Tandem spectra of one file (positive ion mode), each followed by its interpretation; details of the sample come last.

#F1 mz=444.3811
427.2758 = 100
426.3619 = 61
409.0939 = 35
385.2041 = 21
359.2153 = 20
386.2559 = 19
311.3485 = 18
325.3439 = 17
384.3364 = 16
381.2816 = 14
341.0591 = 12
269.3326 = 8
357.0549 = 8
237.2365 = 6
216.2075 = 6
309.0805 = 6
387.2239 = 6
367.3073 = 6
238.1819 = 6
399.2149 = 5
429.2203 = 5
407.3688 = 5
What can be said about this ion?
Reads as siloxane background ion. This scan alone may not settle the call. Confidence 0.93. RT 10.4 min.

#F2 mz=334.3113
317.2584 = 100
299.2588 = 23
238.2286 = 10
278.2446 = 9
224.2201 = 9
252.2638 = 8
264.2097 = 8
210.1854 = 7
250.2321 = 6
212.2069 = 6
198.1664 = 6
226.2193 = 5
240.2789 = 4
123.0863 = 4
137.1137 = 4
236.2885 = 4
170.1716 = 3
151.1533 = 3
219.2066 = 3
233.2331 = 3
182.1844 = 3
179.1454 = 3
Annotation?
The ion is C22H40NO+. This scan alone may not settle the call. Some main peaks are unassigned, so the spectrum may be mixed. RT 10.5 min.

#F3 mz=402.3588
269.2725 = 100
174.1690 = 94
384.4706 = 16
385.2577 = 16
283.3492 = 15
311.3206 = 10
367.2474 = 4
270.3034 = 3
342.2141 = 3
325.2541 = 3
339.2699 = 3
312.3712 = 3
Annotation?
The ion is C23H48NO4+. This scan alone may not settle the call. RT 10.4 min.

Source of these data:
Mass spectrometer: LTQ Velos ETD
Method: lipidomics LC-MS/MS positive mode
Run type: pooled QC
Title: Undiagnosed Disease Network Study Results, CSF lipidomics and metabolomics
